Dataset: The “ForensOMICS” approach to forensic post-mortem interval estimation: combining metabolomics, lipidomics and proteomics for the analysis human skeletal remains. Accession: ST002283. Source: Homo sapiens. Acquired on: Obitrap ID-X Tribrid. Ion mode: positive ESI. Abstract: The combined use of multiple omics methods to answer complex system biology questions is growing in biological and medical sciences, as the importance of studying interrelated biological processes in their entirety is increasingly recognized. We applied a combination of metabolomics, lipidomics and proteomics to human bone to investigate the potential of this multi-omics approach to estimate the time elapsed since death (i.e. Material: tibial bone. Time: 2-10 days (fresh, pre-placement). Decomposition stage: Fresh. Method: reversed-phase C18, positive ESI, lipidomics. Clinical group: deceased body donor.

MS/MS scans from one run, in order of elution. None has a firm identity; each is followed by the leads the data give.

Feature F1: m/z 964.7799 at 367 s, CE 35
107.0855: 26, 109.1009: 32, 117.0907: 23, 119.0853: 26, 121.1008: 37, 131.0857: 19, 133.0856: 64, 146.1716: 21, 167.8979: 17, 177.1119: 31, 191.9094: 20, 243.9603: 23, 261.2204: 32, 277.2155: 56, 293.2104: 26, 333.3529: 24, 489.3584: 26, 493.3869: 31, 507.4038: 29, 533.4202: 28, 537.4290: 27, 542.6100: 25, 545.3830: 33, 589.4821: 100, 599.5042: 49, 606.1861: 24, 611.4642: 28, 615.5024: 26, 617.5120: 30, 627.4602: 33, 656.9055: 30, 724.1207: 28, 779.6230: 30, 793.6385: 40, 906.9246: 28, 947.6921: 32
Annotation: Fragments with one fitting formula: 133.0856 C6H13O3+, 131.0857 C10H11+, 121.1008 C9H13+, 119.0853 C9H11+, 117.0907 C6H13O2+, 109.1009 C8H13+, 107.0855 C8H11+. Possible markers: 133.0856 (polyethylene glycol unit).

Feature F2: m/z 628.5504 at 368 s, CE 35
85.1011: 11 "C6H13+", 87.0439: 18 "C4H7O2+", 89.0595: 100, 95.0853: 8 "C7H11+", 103.0387: 27 "C4H7O3+", 133.0857: 65, 160.0634: 5, 177.1119: 35, 191.0909: 9 "C8H15O5+", 194.9506: 5, 221.1389: 5, 227.1997: 6 "C14H27O2+", 241.2159: 37 "C15H29O2+", 271.8480: 5, 308.2939: 13 "C20H38NO+", 313.2734: 8 "C19H37O3+", 321.3261: 44, 335.0843: 5, 371.2276: 7, 415.2540: 55, 416.7556: 5, 429.2327: 10, 433.8530: 5, 575.5021: 14 "C37H67O4+ (loss of 2 H2O + NH3)", 611.4342: 8
Annotation: Best ion formula, uncertain: C37H74NO6+. The spectrum may be mixed.

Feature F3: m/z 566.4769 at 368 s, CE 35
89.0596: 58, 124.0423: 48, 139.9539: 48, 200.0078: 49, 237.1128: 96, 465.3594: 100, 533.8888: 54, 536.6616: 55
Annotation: Best ion formula, uncertain: C34H64NO5+. This scan alone may not settle the call. Much of the strong signal is not assigned to this ion. The spectrum may be mixed.

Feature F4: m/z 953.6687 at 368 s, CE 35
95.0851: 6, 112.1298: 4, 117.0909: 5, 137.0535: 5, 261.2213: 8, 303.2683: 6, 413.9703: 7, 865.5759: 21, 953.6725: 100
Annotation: Fragments with one fitting formula: 117.0909 C6H13O2+, 95.0851 C7H11+. The spectrum may be mixed.

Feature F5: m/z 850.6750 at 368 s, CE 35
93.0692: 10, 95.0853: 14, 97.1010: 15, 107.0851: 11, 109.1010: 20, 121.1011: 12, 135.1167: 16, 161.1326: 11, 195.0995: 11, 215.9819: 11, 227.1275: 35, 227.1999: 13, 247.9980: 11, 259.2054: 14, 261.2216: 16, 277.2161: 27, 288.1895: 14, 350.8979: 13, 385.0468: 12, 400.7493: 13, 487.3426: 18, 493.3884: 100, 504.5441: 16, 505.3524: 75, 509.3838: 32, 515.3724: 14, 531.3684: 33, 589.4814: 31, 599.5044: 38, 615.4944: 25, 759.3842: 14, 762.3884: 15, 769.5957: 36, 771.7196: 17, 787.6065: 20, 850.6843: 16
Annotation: Fragments with one fitting formula: 161.1326 C12H17+, 135.1167 C10H15+, 121.1011 C9H13+, 109.1010 C8H13+, 107.0851 C8H11+, 97.1010 C7H13+, 95.0853 C7H11+, 93.0692 C7H9+.

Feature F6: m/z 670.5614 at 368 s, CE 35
79.0541: 8 "C6H7+", 81.0696: 20 "C6H9+", 83.0853: 19 "C6H11+", 89.0594: 7, 91.0541: 6 "C7H7+", 93.0696: 9 "C7H9+", 95.0853: 32 "C7H11+", 97.0646: 7 "C6H9O+", 97.1011: 8 "C7H13+", 107.0853: 9 "C8H11+", 109.1009: 24 "C8H13+", 119.0853: 6 "C9H11+", 121.1009: 16 "C9H13+", 123.1165: 5 "C9H15+", 133.0856: 6, 133.1009: 7 "C10H13+", 135.1164: 6 "C10H15+", 245.2257: 7 "C18H29+", 263.2368: 6 "C18H31O+", 265.2530: 5, 283.2623: 7 "C18H35O2+", 337.2735: 49 "C21H37O3+", 339.2893: 100 "C21H39O3+", 479.3732: 7, 493.3885: 47, 507.4044: 13, 601.5186: 90, 619.5290: 17
Annotation: Best ion formula, uncertain: C39H76NO7+.

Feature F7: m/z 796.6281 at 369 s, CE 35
91.0540: 7 "C7H7+", 93.0698: 13 "C7H9+", 95.0852: 19 "C7H11+", 97.1009: 8 "C7H13+", 109.1009: 41 "C8H13+", 119.0852: 12 "C9H11+", 123.1165: 7 "C9H15+", 125.0961: 7 "C8H13O+", 135.1166: 11 "C10H15+", 149.1320: 7 "C11H17+", 161.1323: 7 "C12H17+", 227.1273: 22 "C12H19O4+", 227.2002: 40 "C14H27O2+", 229.1431: 9 "C12H21O4+", 243.2110: 9 "C18H27+", 261.2207: 28 "C18H29O+", 277.2156: 32 "C18H29O2+", 313.2726: 16 "C19H37O3+", 317.2478: 7 "C21H33O2+", 339.2897: 11 "C21H39O3+", 463.3404: 9 "C28H47O5+", 467.3730: 100 "C28H51O5+", 483.3664: 14 "C28H51O6+", 487.3436: 10, 489.3581: 35, 493.3891: 8 "C30H53O5+", 505.3524: 75, 507.5383: 7, 523.3614: 8 "C30H51O7+", 573.4867: 28 "C37H65O4+", 589.4832: 40 "C37H65O5+", 591.4948: 8 "C37H67O5+", 601.5181: 18 "C39H69O4+", 661.5042: 8, 727.5850: 10, 743.5819: 16 "C46H79O7+ (loss of 2 H2O + NH3)"
Annotation: Best ion formula, uncertain: C46H86NO9+.

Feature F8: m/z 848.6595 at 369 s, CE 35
89.0595: 20, 89.8859: 6, 91.0541: 9 "C7H7+", 93.0696: 14 "C7H9+", 94.8560: 7, 95.0853: 17 "C7H11+", 103.0389: 10 "C4H7O3+", 104.0042: 7, 105.0695: 10 "C8H9+", 107.0854: 19 "C8H11+", 113.0381: 8 "C9H5+", 121.1008: 16 "C9H13+", 133.0854: 35, 133.1011: 11 "C10H13+", 135.1163: 15 "C10H15+", 144.1615: 10, 147.1164: 14 "C11H15+", 149.1321: 12 "C11H17+", 151.1115: 15 "C10H15O+", 153.1271: 13 "C10H17O+", 227.1277: 34 "C12H19O4+", 261.2204: 31 "C18H29O+", 277.2159: 91 "C18H29O2+", 298.0464: 12, 339.2889: 21 "C21H39O3+", 359.2270: 12, 509.3834: 63 "C30H53O6+", 515.3723: 46 "C32H51O5+", 519.4040: 100 "C32H55O5+", 521.3475: 99 "C30H49O7+", 531.3688: 23, 599.5027: 36 "C39H67O4+", 615.4979: 97 "C39H67O5+", 785.5911: 37 "C48H81O8+ (loss of C2H9NO)"
Annotation: Best ion formula, uncertain: C50H90NO9+.

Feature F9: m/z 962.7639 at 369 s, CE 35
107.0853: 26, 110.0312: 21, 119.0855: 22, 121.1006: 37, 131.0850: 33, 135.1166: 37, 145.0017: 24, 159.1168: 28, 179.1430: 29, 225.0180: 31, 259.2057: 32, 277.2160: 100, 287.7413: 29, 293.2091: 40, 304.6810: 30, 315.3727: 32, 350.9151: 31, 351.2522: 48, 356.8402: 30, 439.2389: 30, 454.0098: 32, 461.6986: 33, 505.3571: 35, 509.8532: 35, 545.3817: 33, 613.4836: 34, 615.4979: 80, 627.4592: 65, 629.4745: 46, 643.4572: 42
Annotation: Fragments with one fitting formula: 159.1168 C12H15+, 135.1166 C10H15+, 131.0850 C10H11+, 121.1006 C9H13+, 119.0855 C9H11+, 107.0853 C8H11+.

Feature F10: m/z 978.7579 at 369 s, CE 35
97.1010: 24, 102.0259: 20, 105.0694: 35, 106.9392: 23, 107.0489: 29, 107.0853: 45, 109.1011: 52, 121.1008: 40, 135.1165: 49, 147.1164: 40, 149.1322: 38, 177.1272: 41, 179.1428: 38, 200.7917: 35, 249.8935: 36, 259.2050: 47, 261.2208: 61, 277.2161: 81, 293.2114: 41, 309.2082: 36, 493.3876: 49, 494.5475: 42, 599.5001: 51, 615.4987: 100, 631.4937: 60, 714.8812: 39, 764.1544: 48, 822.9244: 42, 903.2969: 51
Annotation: Fragments with one fitting formula: 149.1322 C11H17+, 147.1164 C11H15+, 135.1165 C10H15+, 121.1008 C9H13+, 109.1011 C8H13+, 107.0853 C8H11+, 107.0489 C7H7O+, 105.0694 C8H9+, 97.1010 C7H13+.

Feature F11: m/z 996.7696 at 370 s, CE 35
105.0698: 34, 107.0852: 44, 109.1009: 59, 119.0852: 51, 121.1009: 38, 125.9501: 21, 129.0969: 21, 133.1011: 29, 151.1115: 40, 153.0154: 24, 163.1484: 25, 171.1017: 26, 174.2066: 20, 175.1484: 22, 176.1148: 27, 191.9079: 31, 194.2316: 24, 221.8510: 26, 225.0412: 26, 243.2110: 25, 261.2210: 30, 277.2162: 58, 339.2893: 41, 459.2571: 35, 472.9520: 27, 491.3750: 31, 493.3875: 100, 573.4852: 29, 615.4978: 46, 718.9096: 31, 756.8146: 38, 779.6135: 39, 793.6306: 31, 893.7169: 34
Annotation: Fragments with one fitting formula: 171.1017 C9H15O3+, 151.1115 C10H15O+, 133.1011 C10H13+, 121.1009 C9H13+, 119.0852 C9H11+, 109.1009 C8H13+, 107.0852 C8H11+, 105.0698 C8H9+.

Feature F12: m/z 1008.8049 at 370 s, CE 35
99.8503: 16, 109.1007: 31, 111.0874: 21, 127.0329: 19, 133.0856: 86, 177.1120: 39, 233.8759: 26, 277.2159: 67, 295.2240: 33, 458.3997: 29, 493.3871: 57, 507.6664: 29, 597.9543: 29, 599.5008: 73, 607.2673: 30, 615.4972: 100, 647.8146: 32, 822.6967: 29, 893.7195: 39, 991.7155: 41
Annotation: Fragments with one fitting formula: 133.0856 C6H13O3+, 109.1007 C8H13+. Possible markers: 133.0856 (polyethylene glycol unit).

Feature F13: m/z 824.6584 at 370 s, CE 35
93.0696: 8 "C7H9+", 95.0854: 17 "C7H11+", 97.1010: 10 "C7H13+", 109.1008: 37 "C8H13+", 121.1011: 10 "C9H13+", 135.1166: 11 "C10H15+", 151.1115: 10 "C10H15O+", 155.1063: 7 "C9H15O2+", 161.1321: 9 "C12H17+", 173.1169: 18 "C9H17O3+", 179.1424: 8 "C12H19O+", 192.1450: 7, 206.1467: 8, 227.1270: 23 "C12H19O4+", 229.1432: 10 "C12H21O4+", 259.2059: 8 "C18H27O+", 277.2156: 54 "C18H29O2+", 286.2743: 7 "C17H36NO2+", 467.3731: 100 "C28H51O5+", 489.3560: 15, 493.3885: 15 "C30H53O5+", 494.3900: 10, 505.3524: 97, 507.3667: 16 "C30H51O6+", 509.3835: 26 "C30H53O6+", 523.3586: 9, 566.6995: 8, 573.4875: 16 "C37H65O4+", 583.4421: 8, 589.4822: 66 "C37H65O5+", 591.4885: 9, 601.5173: 22 "C39H69O4+", 610.6989: 9, 737.0657: 8, 750.7341: 8, 771.6115: 10 "C48H83O7+ (loss of 2 H2O + NH3)"
Annotation: Best ion formula, uncertain: C48H90NO9+.

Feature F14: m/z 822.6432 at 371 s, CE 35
89.0594: 29, 91.0540: 13 "C7H7+", 93.0695: 19 "C7H9+", 95.0852: 24 "C7H11+", 97.1010: 14 "C7H13+", 107.0852: 21 "C8H11+", 109.1008: 48 "C8H13+", 119.0853: 14 "C9H11+", 121.1008: 17 "C9H13+", 125.0956: 17 "C8H13O+", 133.0857: 24, 135.1166: 21 "C10H15+", 147.1165: 14 "C11H15+", 149.1320: 14 "C11H17+", 151.1113: 14 "C10H15O+", 227.1274: 48 "C12H19O4+", 243.2105: 20 "C18H27+", 261.2210: 49 "C18H29O+", 277.2157: 100 "C18H29O2+", 317.2462: 14 "C21H33O2+", 483.3677: 35 "C28H51O6+", 487.3420: 24, 489.3580: 31 "C30H49O5+", 491.3732: 19 "C30H51O5+", 493.3889: 100 "C30H53O5+", 505.3524: 88 "C30H49O6+", 509.3829: 30 "C30H53O6+", 515.3731: 24, 521.3467: 53 "C30H49O7+", 589.4819: 41 "C37H65O5+", 599.5021: 42 "C39H67O4+", 615.4982: 31 "C39H67O5+", 759.5771: 27 "C46H79O8+ (loss of C2H9NO)", 769.5976: 33 "C48H81O7+ (loss of 2 H2O + NH3)", 771.6123: 14, 787.6043: 16 "C48H83O8+ (loss of H2O + NH3)"
Annotation: Best ion formula, uncertain: C48H88NO9+.

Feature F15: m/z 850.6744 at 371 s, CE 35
91.0540: 7 "C7H7+", 93.0695: 9 "C7H9+", 95.0852: 18 "C7H11+", 97.1009: 5 "C7H13+", 105.0694: 5 "C8H9+", 107.0853: 5 "C8H11+", 108.8879: 5, 109.1011: 15 "C8H13+", 119.0853: 6 "C9H11+", 125.0960: 5 "C8H13O+", 135.1161: 6 "C10H15+", 137.1712: 5, 139.1112: 10 "C9H15O+", 142.9706: 5, 149.1322: 6 "C11H17+", 184.2211: 6, 227.1279: 10 "C12H19O4+", 229.1436: 6 "C12H21O4+", 259.2052: 10 "C18H27O+", 261.2210: 13 "C18H29O+", 277.2157: 31 "C18H29O2+", 278.2193: 8, 339.2883: 9 "C21H39O3+", 485.2923: 6, 487.3418: 12, 489.3559: 10 "C30H49O5+", 493.3892: 100 "C30H53O5+", 505.3527: 60 "C30H49O6+", 509.3848: 17, 515.3725: 13, 531.3675: 14, 599.5016: 15 "C39H67O4+", 615.4975: 42 "C39H67O5+", 617.5087: 7, 687.5243: 9, 787.6088: 15 "C48H83O8+ (loss of C2H9NO)"
Annotation: Best ion formula, uncertain: C50H92NO9+. Estimated probability 0.66.

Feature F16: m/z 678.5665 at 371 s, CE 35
89.0596: 7, 90.0207: 6, 107.0854: 7 "C8H11+", 110.9704: 6, 177.9233: 6, 186.2367: 6, 235.9612: 6, 277.2156: 33 "C18H29O2+", 282.2787: 35 "C18H36NO+", 308.1571: 8, 312.0717: 7, 337.0949: 6, 339.2887: 20 "C21H39O3+", 351.2537: 11 "C24H33NO+•", 361.2267: 7, 403.4853: 6, 437.1165: 8, 470.2839: 6, 615.4974: 100 "C39H67O5+ (loss of C2H9NO)"
Annotation: Best ion formula, uncertain: C41H76NO6+. Estimated probability 0.76.
